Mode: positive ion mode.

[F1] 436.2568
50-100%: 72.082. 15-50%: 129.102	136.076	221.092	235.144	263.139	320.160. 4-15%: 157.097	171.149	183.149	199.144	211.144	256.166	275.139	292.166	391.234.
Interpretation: Small ions: 171.149 C9H19N2O+, 157.097 C7H13N2O2+, 136.076 C8H10NO+, 129.102 C6H13N2O+. Formula: undetermined. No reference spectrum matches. Retention time: 1896 s.

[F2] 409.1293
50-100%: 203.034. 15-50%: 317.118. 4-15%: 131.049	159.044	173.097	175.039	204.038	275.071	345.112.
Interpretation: Formula: undetermined. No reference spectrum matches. Retention time: 1893 s.

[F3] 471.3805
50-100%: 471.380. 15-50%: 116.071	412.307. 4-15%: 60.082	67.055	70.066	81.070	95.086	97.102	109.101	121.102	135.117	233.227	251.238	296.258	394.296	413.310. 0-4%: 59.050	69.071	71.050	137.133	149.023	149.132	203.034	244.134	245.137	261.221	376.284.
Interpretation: Small ions: 149.132 C11H17+, 135.117 C10H15+, 121.102 C9H13+, 116.071 C5H10NO2+, 109.101 C8H13+, 97.102 C7H13+, 95.086 C7H11+, 81.070 C6H9+. Formula: undetermined. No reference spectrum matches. Retention time: 1888 s.

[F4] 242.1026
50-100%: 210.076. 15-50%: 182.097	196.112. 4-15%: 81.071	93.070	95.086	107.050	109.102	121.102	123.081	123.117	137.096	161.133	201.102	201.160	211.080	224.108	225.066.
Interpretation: Small ions: 123.081 C8H11O+, 109.102 C8H13+, 107.050 C7H7O+, 95.086 C7H11+. Formula: undetermined. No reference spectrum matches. Retention time: 1885 s.

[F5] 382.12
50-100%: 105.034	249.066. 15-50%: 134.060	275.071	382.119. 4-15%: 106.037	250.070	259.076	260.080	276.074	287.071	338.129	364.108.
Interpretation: Formula: undetermined. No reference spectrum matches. Retention time: 1891 s.

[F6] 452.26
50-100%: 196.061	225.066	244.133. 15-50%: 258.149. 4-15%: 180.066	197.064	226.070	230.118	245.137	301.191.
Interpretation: Formula: undetermined. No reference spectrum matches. Retention time: 1895 s.

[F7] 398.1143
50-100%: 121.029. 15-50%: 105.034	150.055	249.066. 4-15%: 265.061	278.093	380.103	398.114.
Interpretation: Formula: undetermined. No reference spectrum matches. Retention time: 1899 s.

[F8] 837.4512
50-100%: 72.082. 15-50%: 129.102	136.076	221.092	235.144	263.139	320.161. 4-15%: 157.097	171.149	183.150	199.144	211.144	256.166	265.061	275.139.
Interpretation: Small ions: 171.149 C9H19N2O+, 157.097 C7H13N2O2+, 136.076 C8H10NO+, 129.102 C6H13N2O+. Formula: undetermined. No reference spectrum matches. Retention time: 1883 s.

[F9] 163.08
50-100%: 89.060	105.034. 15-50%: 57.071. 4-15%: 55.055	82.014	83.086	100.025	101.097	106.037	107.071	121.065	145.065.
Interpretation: Small ions: 89.060 C4H9O2+. Formula: undetermined. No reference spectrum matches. Retention time: 1890 s.

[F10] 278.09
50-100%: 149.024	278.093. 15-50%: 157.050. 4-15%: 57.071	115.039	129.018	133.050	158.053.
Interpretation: Small ions: 157.050 C7H9O4+, 133.050 C5H9O4+, 129.018 C5H5O4+, 115.039 C5H7O3+. Formula: undetermined. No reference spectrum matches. Retention time: 1891 s.

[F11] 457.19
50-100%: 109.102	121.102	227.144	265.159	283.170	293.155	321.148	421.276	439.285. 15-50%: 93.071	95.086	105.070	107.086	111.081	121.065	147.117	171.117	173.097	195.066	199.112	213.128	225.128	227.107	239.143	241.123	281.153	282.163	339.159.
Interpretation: Small ions: 171.117 C13H15+, 147.117 C11H15+, 121.102 C9H13+, 121.065 C8H9O+, 111.081 C7H11O+, 109.102 C8H13+, 107.086 C8H11+, 105.070 C8H9+, 95.086 C7H11+. Formula: undetermined. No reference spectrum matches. Retention time: 1888 s.

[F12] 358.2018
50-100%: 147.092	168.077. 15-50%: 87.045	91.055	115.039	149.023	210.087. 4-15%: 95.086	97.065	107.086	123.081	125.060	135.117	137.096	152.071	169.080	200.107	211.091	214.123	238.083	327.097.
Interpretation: Small ions: 168.077 C7H10N3O2+, 152.071 C8H10NO2+, 147.092 C9H11N2+, 137.096 C9H13O+, 135.117 C10H15+, 125.060 C7H9O2+, 123.081 C8H11O+, 115.039 C5H7O3+, 107.086 C8H11+, 97.065 C6H9O+, 95.086 C7H11+, 91.055 C7H7+, 87.045 C4H7O2+. Formula: undetermined. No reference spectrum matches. Retention time: 1893 s.

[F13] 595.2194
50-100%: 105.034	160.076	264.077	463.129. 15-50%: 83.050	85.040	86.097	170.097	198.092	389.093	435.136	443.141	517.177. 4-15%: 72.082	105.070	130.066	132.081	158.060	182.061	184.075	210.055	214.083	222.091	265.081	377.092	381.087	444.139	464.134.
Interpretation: Small ions: 170.097 C12H12N+, 160.076 C10H10NO+, 132.081 C9H10N+, 130.066 C9H8N+, 105.070 C8H9+, 86.097 C5H12N+. Formula: undetermined. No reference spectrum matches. Retention time: 1894 s.

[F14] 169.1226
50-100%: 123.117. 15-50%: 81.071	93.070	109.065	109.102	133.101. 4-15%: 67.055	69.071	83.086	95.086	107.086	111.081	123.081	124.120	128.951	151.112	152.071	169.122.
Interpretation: Small ions: 151.112 C10H15O+, 123.117 C9H15+, 123.081 C8H11O+, 111.081 C7H11O+, 109.102 C8H13+, 109.065 C7H9O+, 107.086 C8H11+, 95.086 C7H11+, 93.070 C7H9+. Formula: undetermined. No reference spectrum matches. Retention time: 1887 s.

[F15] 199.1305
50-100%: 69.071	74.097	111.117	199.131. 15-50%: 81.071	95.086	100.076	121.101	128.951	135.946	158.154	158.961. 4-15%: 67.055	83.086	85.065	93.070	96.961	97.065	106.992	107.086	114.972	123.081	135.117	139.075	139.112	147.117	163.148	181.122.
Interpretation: Small ions: 123.081 C8H11O+. Formula: undetermined. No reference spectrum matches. Retention time: 1889 s.

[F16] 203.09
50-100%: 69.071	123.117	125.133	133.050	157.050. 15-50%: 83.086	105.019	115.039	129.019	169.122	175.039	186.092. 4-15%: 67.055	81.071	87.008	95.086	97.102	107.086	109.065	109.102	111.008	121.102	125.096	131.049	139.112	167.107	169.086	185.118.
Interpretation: Small ions: 157.050 C7H9O4+, 133.050 C5H9O4+, 129.019 C5H5O4+, 125.096 C8H13O+, 115.039 C5H7O3+, 105.019 C3H5O4+, 97.102 C7H13+. Formula: undetermined. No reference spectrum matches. Retention time: 1892 s.

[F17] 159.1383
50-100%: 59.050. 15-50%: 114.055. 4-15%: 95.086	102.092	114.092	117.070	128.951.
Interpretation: Small ions: 102.092 C5H12NO+. Formula: undetermined. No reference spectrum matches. Retention time: 1889 s.

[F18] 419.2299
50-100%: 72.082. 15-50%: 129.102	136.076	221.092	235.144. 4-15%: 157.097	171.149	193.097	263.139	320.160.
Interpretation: Small ions: 171.149 C9H19N2O+, 157.097 C7H13N2O2+, 136.076 C8H10NO+, 129.102 C6H13N2O+. Formula: undetermined. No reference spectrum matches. Retention time: 1888 s.

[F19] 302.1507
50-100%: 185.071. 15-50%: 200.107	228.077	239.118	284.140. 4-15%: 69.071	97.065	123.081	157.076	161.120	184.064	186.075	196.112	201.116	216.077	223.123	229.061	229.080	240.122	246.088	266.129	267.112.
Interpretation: Probably not a sample metabolite as such: calcium adduct ion, CaC10H27N2O4Na+. Retention time: 1899 s.

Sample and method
Species: Aspergillus terreus
MS platform: Q Exactive
Dataset: FAC-MS A terreus
MassIVE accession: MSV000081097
